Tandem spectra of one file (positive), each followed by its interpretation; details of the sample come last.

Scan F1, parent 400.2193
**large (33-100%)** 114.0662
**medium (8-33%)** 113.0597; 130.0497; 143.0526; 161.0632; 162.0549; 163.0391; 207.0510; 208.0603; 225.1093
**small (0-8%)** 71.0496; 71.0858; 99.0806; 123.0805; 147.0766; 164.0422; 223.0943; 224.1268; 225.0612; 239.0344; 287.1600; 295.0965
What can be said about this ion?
By mass alone: 130.0497 C5H8NO3+, 114.0662 C4H8N3O+, 113.0597 C6H9O2+, 71.0496 C4H7O+. Formula: undetermined. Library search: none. Retention time: 1.0 min.

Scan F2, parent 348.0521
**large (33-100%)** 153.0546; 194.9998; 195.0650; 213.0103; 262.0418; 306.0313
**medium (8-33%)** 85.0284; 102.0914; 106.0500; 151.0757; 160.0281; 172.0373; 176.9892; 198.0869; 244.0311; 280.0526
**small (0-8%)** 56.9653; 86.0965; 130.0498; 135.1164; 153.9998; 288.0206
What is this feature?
By mass alone: 153.0546 C8H9O3+, 151.0757 C9H11O2+, 135.1164 C10H15+, 106.0500 C3H8NO3+, 102.0914 C5H12NO+, 86.0965 C5H12N+, 85.0284 C4H5O2+. Formula: undetermined. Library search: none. Retention time: 1.0 min.

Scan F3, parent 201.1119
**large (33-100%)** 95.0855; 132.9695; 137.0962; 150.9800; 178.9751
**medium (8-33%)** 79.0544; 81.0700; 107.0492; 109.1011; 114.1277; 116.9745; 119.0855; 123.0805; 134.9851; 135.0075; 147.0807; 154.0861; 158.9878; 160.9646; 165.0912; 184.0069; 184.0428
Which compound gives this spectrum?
Likely formula C10H16O4 ([M+H]+, ion C10H17O4+). Some main peaks are unassigned, so the spectrum may be mixed. Retention time: 1.0 min.

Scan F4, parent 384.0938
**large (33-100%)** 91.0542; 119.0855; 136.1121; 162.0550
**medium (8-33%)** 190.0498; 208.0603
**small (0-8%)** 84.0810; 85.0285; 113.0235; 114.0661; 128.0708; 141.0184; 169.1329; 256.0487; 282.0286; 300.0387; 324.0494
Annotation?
Ion formula probably C16H18NO10+. A better scan would help confirm this. Retention time: 1.1 min.
Peaks: 84.0810 = C5H10N+; 85.0285 = C4H5O2+; 91.0542 = C7H7+; 119.0855 = C9H11+; 128.0708 = C6H10NO2+; 136.1121 = C9H14N+; 141.0184 = C6H5O4+; 162.0550 = C9H8NO2+; 190.0498 = C10H8NO3+; 208.0603 = C10H10NO4+

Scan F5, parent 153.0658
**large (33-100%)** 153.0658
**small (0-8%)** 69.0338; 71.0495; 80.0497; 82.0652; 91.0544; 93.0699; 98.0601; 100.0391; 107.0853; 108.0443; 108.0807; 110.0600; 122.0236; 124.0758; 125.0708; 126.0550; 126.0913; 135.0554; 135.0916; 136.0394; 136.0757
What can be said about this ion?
[M+H]+ of C7H8N2O2; a weak lead is N1-Methyl-2-pyridone-5-carboxamide, Cn1cc(C(N)=O)ccc1=O or something close to it. Retention time: 1.1 min.
Peaks: 69.0338 = C4H5O+; 71.0495 = C4H7O+; 80.0497 = C5H6N+; 82.0652 = C5H8N+; 98.0601 = C5H8NO+; 100.0391 = C4H6NO2+; 108.0443 = C6H6NO+; 110.0600 = C6H8NO+; 122.0236 = C6H4NO2+; 125.0708 = C6H9N2O+; 126.0550 = C6H8NO2+; 135.0554 = C7H7N2O+; 136.0394 = C7H6NO2+; 153.0658 = C7H9N2O2+ precursor
Ranked candidates for C7H8N2O2 [M+H]+: N1-Methyl-2-pyridone-5-carboxamide, Cn1cc(C(N)=O)ccc1=O 0.33; other 0.67

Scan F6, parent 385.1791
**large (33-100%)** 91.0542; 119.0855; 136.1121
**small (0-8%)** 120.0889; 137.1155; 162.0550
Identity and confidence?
By mass alone: 136.1121 C9H14N+, 119.0855 C9H11+, 91.0542 C7H7+. Ranked ion formulas (unconfirmed): C18H29N2O5S+ (score 0.31, explains 94%). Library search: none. Retention time: 1.1 min.

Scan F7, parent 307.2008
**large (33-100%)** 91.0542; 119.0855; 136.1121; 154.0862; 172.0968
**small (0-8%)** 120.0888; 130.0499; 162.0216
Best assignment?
Ranked ion formulas (unconfirmed): C17H27N2O3+ (score 0.90, explains 95%). If right, neutral C17H26N2O3, [M+H]+. Under C17H27N2O3+: peaks explained: 172.0968 C8H14NO3+, 154.0862 C8H12NO2+, 136.1121 C9H14N+, 119.0855 C9H11+, 91.0542 C7H7+. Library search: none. Retention time: 1.1 min.

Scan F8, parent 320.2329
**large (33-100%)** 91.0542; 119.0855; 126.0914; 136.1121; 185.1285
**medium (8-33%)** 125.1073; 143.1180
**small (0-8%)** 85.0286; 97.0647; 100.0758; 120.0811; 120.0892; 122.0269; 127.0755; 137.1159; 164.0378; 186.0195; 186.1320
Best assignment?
Ion formula probably C18H30N3O2+. Retention time: 1.1 min.
Peaks: 85.0286 = C4H5O2+; 91.0542 = C7H7+; 100.0758 = C5H10NO+; 119.0855 = C9H11+; 125.1073 = C7H13N2+; 126.0914 = C7H12NO+; 136.1121 = C9H14N+; 143.1180 = C7H15N2O+; 185.1285 = C9H17N2O2+

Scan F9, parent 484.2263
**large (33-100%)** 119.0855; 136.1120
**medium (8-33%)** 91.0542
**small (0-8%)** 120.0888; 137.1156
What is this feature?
Ranked ion formulas (unconfirmed): C34H30NO2+ (score 0.63, explains 87%). If right, neutral C34H29NO2, [M+H]+. Under C34H30NO2+: assigned ions: 136.1120 C9H14N+, 119.0855 C9H11+, 91.0542 C7H7+. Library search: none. Retention time: 1.1 min.

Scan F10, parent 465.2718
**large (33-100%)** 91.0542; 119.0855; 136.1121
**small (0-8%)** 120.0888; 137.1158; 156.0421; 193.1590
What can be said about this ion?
By mass alone: 136.1121 C9H14N+, 119.0855 C9H11+, 91.0542 C7H7+. Ranked ion formulas (unconfirmed): C26H38N2NaO4+ (score 0.10, explains 95%). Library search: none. Retention time: 1.1 min.

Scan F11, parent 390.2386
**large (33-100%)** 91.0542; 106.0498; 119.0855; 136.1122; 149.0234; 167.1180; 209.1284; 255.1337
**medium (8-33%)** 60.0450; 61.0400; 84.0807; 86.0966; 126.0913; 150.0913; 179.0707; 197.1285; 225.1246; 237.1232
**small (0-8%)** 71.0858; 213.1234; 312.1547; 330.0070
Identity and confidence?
Ranked ion formulas (unconfirmed): C21H32N3O4+ (score 0.64, explains 95%). If right, neutral C21H31N3O4, [M+H]+. Under C21H32N3O4+: fragments: 255.1337 C12H19N2O4+, 237.1232 C12H17N2O3+, 213.1234 C10H17N2O3+, 209.1284 C11H17N2O2+, 197.1285 C10H17N2O2+, 179.0707 C10H11O3+, 167.1180 C9H15N2O+, 150.0913 C9H12NO+, 149.0234 C8H5O3+, 136.1122 C9H14N+, 126.0913 C7H12NO+, 119.0855 C9H11+, 106.0498 C3H8NO3+, 91.0542 C7H7+, 86.0966 C5H12N+, 84.0807 C5H10N+, 71.0858 C5H11+, 60.0450 C2H6NO+. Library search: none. Retention time: 1.1 min.

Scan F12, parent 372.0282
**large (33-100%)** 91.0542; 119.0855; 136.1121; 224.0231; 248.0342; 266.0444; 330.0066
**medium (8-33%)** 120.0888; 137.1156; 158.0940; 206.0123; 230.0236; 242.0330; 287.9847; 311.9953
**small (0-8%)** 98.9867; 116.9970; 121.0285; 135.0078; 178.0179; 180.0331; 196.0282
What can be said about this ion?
By mass alone: 136.1121 C9H14N+, 119.0855 C9H11+, 91.0542 C7H7+. Formula: undetermined. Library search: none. Retention time: 1.1 min.

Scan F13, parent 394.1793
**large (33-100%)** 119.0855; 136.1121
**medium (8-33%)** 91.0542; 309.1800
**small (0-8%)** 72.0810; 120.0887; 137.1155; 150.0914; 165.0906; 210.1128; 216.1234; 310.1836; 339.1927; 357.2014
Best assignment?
By mass alone: 150.0914 C9H12NO+, 136.1121 C9H14N+, 119.0855 C9H11+, 91.0542 C7H7+, 72.0810 C4H10N+. Ranked ion formulas (unconfirmed): C19H28N3O4S+ (score 0.33, explains 90%). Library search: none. Retention time: 1.1 min.

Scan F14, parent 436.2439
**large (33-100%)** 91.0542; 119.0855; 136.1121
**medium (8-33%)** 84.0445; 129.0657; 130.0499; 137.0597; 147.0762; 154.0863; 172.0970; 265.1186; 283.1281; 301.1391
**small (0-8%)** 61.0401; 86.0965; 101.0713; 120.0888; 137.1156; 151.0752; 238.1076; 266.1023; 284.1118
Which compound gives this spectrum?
By mass alone: 172.0970 C8H14NO3+, 154.0863 C8H12NO2+, 147.0762 C5H11N2O3+, 136.1121 C9H14N+, 130.0499 C5H8NO3+, 129.0657 C5H9N2O2+, 119.0855 C9H11+, 91.0542 C7H7+, 84.0445 C4H6NO+. Ranked ion formulas (unconfirmed): C22H34N3O6+ (score 0.48, explains 97%). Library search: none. Retention time: 1.1 min.

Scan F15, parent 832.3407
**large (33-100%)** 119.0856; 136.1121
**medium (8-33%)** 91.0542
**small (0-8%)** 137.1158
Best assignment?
By mass alone: 136.1121 C9H14N+, 119.0856 C9H11+, 91.0542 C7H7+. Formula: undetermined. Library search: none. Retention time: 1.1 min.

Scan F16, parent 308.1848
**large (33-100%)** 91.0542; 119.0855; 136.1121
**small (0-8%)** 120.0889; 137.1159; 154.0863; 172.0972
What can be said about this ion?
Ion formula probably C17H26NO4+. Retention time: 1.2 min.
Peaks: 91.0542 = C7H7+; 119.0855 = C9H11+; 136.1121 = C9H14N+; 154.0863 = C8H12NO2+; 172.0972 = C8H14NO3+

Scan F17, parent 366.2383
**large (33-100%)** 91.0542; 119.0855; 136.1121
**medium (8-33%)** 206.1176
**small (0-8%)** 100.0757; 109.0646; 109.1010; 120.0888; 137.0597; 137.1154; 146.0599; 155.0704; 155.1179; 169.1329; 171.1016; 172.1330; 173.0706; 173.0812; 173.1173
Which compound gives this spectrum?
Ranked ion formulas (unconfirmed): C19H32N3O4+ (score 0.68, explains 97%). If right, neutral C19H31N3O4, [M+H]+. Under C19H32N3O4+: assigned ions: 206.1176 C12H16NO2+, 173.1173 C9H17O3+, 173.0812 C8H13O4+, 173.0706 C10H9N2O+, 169.1329 C9H17N2O+, 155.0704 C8H11O3+, 146.0599 C9H8NO+, 136.1121 C9H14N+, 119.0855 C9H11+, 100.0757 C5H10NO+, 91.0542 C7H7+. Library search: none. Retention time: 1.2 min.

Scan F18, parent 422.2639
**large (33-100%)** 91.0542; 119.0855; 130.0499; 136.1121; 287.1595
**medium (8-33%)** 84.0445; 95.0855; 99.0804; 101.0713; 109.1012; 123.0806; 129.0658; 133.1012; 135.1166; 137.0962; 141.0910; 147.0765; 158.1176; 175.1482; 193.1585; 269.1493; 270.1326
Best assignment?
Ion formula probably C22H36N3O5+. Retention time: 1.2 min.
Peaks: 84.0445 = C4H6NO+; 91.0542 = C7H7+; 95.0855 = C7H11+; 99.0804 = C6H11O+; 101.0713 = C4H9N2O+; 109.1012 = C8H13+; 119.0855 = C9H11+; 123.0806 = C8H11O+; 129.0658 = C5H9N2O2+; 130.0499 = C5H8NO3+; 133.1012 = C10H13+; 135.1166 = C10H15+; 136.1121 = C9H14N+; 137.0962 = C9H13O+; 141.0910 = C8H13O2+; 147.0765 = C5H11N2O3+; 158.1176 = C8H16NO2+; 175.1482 = C13H19+; 193.1585 = C13H21O+; 269.1493 = C13H21N2O4+; 270.1326 = C13H20NO5+; 287.1595 = C13H23N2O5+

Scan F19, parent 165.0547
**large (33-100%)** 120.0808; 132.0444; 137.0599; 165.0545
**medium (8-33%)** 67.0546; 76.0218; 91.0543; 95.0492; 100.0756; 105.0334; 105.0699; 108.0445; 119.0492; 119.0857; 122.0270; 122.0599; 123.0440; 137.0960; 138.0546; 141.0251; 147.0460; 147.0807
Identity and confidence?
Neutral losses: CO to 137.0599, C2H2O to 123.0440, C2H4O2 to 105.0334, C2H2O3 to 91.0543. By mass alone: 137.0599 C8H9O2+, 123.0440 C7H7O2+, 108.0445 C6H6NO+, 105.0699 C8H9+, 100.0756 C5H10NO+, 95.0492 C6H7O+, 91.0543 C7H7+, 67.0546 C5H7+. Formula: undetermined. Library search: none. Retention time: 1.2 min.

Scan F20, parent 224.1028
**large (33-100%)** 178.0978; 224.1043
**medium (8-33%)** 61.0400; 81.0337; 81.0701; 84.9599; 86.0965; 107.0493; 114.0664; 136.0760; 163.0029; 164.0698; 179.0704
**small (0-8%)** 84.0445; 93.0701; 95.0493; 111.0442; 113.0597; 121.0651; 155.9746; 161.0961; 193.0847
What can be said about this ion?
Ion formula probably C10H14N3O3+. Retention time: 1.2 min.
Peaks: 81.0337 = C5H5O+; 81.0701 = C6H9+; 84.0445 = C4H6NO+; 93.0701 = C7H9+; 95.0493 = C6H7O+; 107.0493 = C7H7O+; 111.0442 = C6H7O2+; 113.0597 = C6H9O2+; 114.0664 = C4H8N3O+; 121.0651 = C8H9O+; 136.0760 = C8H10NO+; 164.0698 = C9H10NO2+; 178.0978 = C9H12N3O+; 224.1043 = C10H14N3O3+ precursor
Ranked candidates for C10H13N3O3 [M+H]+: N-amidino-tyrosine, N=C(N)NC(Cc1ccc(O)cc1)C(=O)O 0.26; other 0.74

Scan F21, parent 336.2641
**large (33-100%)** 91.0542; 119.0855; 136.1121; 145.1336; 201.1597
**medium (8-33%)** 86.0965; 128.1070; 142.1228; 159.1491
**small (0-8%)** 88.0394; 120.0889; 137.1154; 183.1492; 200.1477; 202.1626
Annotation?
By mass alone: 159.1491 C8H19N2O+, 145.1336 C7H17N2O+, 142.1228 C8H16NO+, 136.1121 C9H14N+, 128.1070 C7H14NO+, 119.0855 C9H11+, 91.0542 C7H7+, 86.0965 C5H12N+. Ranked ion formulas (unconfirmed): C19H34N3O2+ (score 0.49, explains 85%). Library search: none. Retention time: 1.2 min.

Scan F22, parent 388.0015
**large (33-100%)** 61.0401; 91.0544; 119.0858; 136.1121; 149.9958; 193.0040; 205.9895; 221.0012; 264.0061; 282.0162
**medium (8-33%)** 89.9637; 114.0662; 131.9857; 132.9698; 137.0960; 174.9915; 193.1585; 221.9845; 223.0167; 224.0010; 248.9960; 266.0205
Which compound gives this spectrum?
Reads as iron adduct ion (FeC18H10N3O4+). Retention time: 1.2 min.

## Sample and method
Source: Homo sapiens
Mass spectrometer: Q Exactive
Method: C18 RP-UHPLC, positive mode, Q Exactive
Material: urine
Clinical group: no diabetes, overweight
Study: IIN - Seed Urine Data
